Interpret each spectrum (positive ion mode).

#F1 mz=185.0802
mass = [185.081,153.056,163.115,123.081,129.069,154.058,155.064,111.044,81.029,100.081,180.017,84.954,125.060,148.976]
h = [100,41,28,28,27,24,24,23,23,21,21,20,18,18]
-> Composition C9H13O4+; not identified further. This scan alone may not settle the call. Retention 138 s.

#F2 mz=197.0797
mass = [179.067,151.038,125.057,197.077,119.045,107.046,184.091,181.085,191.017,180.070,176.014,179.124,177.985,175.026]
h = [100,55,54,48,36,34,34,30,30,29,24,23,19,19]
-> Losses from the precursor: C2H6O to 151.038. Composition C10H13O4+; not identified further. This scan alone may not settle the call. Some main peaks are unassigned, so the spectrum may be mixed. Retention 140 s.

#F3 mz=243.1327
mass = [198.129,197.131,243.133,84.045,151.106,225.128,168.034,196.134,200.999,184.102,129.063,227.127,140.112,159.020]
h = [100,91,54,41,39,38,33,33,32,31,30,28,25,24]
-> Composition C11H19N2O4+; not identified further. This scan alone may not settle the call. Some main peaks are unassigned, so the spectrum may be mixed. Retention 141 s.

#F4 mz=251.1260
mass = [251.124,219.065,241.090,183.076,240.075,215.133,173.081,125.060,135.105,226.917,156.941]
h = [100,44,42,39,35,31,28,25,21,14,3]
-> Ion formula probably C12H20NaO4+. This scan alone may not settle the call. Some main peaks are unassigned, so the spectrum may be mixed. Retention 141 s.

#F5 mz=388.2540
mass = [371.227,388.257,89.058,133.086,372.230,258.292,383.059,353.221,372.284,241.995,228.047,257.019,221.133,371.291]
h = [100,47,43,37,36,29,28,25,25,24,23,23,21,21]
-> Losses from the precursor: NH3 to 371.227. Likely Octaethylene glycol, OCCOCCOCCOCCOCCOCCOCCOCCO (C16H34O9, [M+NH4]+). Some main peaks are unassigned, so the spectrum may be mixed. Retention 143 s.

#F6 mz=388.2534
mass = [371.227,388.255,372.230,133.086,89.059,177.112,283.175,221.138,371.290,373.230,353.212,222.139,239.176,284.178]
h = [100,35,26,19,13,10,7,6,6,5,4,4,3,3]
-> Losses from the precursor: NH3 to 371.227. Likely Octaethylene glycol, OCCOCCOCCOCCOCCOCCOCCOCCO (C16H34O9, [M+NH4]+). This scan alone may not settle the call. Retention 145 s.
Chance of each structure for C16H34O9 [M+NH4]+: 0.78 Octaethylene glycol, OCCOCCOCCOCCOCCOCCOCCOCCO | 0.22 none of these

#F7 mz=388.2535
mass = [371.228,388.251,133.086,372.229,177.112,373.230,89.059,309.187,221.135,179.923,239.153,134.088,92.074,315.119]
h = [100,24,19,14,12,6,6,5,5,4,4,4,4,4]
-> Losses from the precursor: NH3 to 371.228. Fragments: 371.228 C16H35O9+, 177.112 C8H17O4+, 133.086 C6H13O3+. Likely Octaethylene glycol, OCCOCCOCCOCCOCCOCCOCCOCCO (C16H34O9, [M+NH4]+). Retention 146 s.
Chance of each structure for C16H34O9 [M+NH4]+: 0.84 Octaethylene glycol, OCCOCCOCCOCCOCCOCCOCCOCCO | 0.16 none of these

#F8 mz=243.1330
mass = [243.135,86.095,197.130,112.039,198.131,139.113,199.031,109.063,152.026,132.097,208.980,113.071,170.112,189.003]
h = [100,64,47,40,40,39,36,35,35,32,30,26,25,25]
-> Ion formula probably C11H19N2O4+. This scan alone may not settle the call. Retention 148 s.

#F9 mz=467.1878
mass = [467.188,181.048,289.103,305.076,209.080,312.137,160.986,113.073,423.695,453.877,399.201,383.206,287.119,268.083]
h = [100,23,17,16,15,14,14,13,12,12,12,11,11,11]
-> Ion formula probably C21H32NaO10+. This ion alone may not settle the call. Retention 154 s.

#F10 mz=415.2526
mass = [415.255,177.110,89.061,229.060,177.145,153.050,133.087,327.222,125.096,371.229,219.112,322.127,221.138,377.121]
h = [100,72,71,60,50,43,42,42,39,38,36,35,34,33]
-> Fragment formulas: 133.087 C6H13O3+, 89.061 C4H9O2+. Ion formula probably C18H39O10+. Some main peaks are unassigned, so the spectrum may be mixed. Retention 155 s.

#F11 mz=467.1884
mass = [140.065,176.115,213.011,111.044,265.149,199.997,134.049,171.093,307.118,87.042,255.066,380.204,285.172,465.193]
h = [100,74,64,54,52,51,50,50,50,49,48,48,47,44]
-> Ion formula probably C21H32NaO10+. This ion alone may not settle the call. Retention 156 s.

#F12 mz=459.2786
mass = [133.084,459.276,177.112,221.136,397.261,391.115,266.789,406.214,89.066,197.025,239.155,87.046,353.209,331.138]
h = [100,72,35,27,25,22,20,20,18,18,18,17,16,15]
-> Composition C20H43O11+; not identified further. This scan alone may not settle the call. Some main peaks are unassigned, so the spectrum may be mixed. Retention 162 s.

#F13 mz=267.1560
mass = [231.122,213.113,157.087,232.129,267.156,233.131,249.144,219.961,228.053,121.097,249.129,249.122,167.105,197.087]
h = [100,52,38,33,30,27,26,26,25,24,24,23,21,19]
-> Losses from the precursor: H2O to 249.144, C6H10O4 to 121.097. Retention 162 s.

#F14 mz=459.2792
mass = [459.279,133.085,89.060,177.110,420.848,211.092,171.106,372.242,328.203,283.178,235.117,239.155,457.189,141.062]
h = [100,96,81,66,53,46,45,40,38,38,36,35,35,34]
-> Composition C20H43O11+; not identified further. This scan alone may not settle the call. Some main peaks are unassigned, so the spectrum may be mixed. Retention 163 s.

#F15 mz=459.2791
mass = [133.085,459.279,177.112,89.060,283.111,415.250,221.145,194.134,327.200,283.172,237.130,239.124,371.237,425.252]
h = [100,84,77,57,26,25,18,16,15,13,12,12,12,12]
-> Fragment formulas: 415.250 C18H39O10+, 177.112 C8H17O4+, 133.085 C6H13O3+, 89.060 C4H9O2+. Likely decaethylene glycol, OCCOCCOCCOCCOCCOCCOCCOCCOCCOCCO (C20H42O11, [M+H]+). Class: Organooxygen compounds. Retention 164 s.
Chance of each structure for C20H42O11 [M+H]+: 0.83 decaethylene glycol, OCCOCCOCCOCCOCCOCCOCCOCCOCCOCCO | 0.17 none of these

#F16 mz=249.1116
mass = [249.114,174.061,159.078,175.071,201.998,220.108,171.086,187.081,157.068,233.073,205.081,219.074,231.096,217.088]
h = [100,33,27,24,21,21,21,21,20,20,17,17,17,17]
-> Ion formula probably C14H17O4+. Some main peaks are unassigned, so the spectrum may be mixed. Retention 166 s.

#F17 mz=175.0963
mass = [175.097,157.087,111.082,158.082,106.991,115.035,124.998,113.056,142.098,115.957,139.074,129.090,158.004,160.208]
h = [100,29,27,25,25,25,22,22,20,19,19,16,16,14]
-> Losses from the precursor: H2O to 157.087, 2 H2O to 139.074, CH2O2 to 129.090. Fragments: 157.087 C8H13O3+, 139.074 C8H11O2+, 129.090 C7H13O2+. Ion C8H15O4+, likely [M+H]+ of C8H14O4; structure open. Retention 166 s.

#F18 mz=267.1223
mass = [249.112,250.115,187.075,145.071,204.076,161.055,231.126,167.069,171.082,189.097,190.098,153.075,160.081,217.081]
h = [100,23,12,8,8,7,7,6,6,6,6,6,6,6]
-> Losses from the precursor: H2O to 249.112. Fragments: 249.112 C14H17O4+, 187.075 C12H11O2+, 167.069 C9H11O3+. Ion formula probably C14H19O5+. Retention 166 s.

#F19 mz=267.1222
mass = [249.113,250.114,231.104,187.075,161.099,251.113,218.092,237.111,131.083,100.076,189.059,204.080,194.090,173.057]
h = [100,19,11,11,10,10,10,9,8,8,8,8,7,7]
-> Losses from the precursor: H2O to 249.113. Peaks explained: 249.113 C14H17O4+, 187.075 C12H11O2+. Ion C14H19O5+, likely [M+H]+ of C14H18O5; structure open. Retention 167 s.

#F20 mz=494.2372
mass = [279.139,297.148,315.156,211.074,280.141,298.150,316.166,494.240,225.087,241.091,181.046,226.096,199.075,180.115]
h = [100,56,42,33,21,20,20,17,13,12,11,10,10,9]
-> Ion formula probably C25H36NO9+. This scan alone may not settle the call. Retention 168 s.

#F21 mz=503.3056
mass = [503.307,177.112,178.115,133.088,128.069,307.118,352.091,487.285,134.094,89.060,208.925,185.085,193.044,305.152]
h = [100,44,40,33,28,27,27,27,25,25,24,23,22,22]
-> Composition C22H47O12+; not identified further. This scan alone may not settle the call. Some main peaks are unassigned, so the spectrum may be mixed. Retention 169 s.

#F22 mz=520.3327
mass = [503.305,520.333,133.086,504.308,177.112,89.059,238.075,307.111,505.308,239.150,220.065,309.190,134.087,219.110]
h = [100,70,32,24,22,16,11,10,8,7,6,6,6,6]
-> Losses from the precursor: NH3 to 503.305. Peaks explained: 503.305 C22H47O12+, 239.150 C10H23O6+, 177.112 C8H17O4+, 133.086 C6H13O3+, 89.059 C4H9O2+. Likely undecaethylene glycol, OCCOCCOCCOCCOCCOCCOCCOCCOCCOCCOCCO (C22H46O12, [M+NH4]+). Retention 170 s.
Chance of each structure for C22H46O12 [M+NH4]+: 0.82 undecaethylene glycol, OCCOCCOCCOCCOCCOCCOCCOCCOCCOCCOCCO | 0.18 none of these

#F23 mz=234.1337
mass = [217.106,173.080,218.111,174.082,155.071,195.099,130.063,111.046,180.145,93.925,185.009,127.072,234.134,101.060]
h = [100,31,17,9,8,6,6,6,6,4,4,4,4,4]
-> Losses from the precursor: NH3 to 217.106. [M+NH4]+ of C10H16O5; best candidate, uncertain: Lactone G (AA-DEG), O=C1CCCCC(=O)OCCOCCO1. This scan alone may not settle the call. Retention 170 s.
Chance of each structure for C10H16O5 [M+NH4]+: 0.60 Lactone G (AA-DEG), O=C1CCCCC(=O)OCCOCCO1 | 0.03 6-(2-ethenoxyethoxy)-6-oxohexanoic acid, C=COCCOC(=O)CCCCC(=O)O | 0.37 none of these

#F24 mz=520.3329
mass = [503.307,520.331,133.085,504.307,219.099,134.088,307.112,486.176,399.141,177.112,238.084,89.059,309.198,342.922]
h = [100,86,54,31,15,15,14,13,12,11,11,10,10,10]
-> Losses from the precursor: NH3 to 503.307. Main product ions: 503.307 C22H47O12+, 177.112 C8H17O4+, 133.085 C6H13O3+, 89.059 C4H9O2+. Likely undecaethylene glycol, OCCOCCOCCOCCOCCOCCOCCOCCOCCOCCOCCO or a close isomer (C22H46O12, [M+NH4]+). Retention 171 s.
Chance of each structure for C22H46O12 [M+NH4]+: 0.44 undecaethylene glycol, OCCOCCOCCOCCOCCOCCOCCOCCOCCOCCOCCO | 0.56 none of these

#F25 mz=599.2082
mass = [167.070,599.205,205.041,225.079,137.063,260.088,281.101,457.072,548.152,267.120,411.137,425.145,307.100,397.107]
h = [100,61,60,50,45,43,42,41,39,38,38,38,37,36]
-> Unknown. Retention 174 s.

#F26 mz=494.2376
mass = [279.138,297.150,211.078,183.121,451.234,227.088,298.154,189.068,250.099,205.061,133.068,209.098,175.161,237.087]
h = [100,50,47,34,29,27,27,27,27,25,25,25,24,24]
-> Losses from the precursor: HNCO to 451.234. Ion formula probably C25H36NO9+. This scan alone may not settle the call. Some main peaks are unassigned, so the spectrum may be mixed. Retention 175 s.

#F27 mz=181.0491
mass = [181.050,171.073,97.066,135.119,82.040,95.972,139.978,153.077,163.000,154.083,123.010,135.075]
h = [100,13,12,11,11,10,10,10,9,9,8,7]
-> Ion formula probably C9H9O4+. This scan alone may not settle the call. Retention 177 s.

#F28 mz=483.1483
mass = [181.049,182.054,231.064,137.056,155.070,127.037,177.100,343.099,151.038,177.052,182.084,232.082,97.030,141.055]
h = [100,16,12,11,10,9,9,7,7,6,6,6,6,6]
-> Ion formula probably C22H27O12+. This ion alone may not settle the call. Retention 177 s.

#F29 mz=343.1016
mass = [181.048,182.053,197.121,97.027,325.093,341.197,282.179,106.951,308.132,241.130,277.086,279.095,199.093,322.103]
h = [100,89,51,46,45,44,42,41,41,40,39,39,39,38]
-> Losses from the precursor: C6H10O5 to 181.048. Ion formula probably C15H19O9+. This scan alone may not settle the call. Some main peaks are unassigned, so the spectrum may be mixed. Retention 178 s.

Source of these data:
Sample origin: Homo sapiens
Acquired on: maXis
Study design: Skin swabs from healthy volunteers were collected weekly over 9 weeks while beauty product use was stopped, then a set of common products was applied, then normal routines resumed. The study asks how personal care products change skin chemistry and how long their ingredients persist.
Run details: treatment: personal products resumed; material: skin swab, Arm; clinical group: healthy; time: week 8.5; method: C18 positive ESI, maXis Q-TOF
Data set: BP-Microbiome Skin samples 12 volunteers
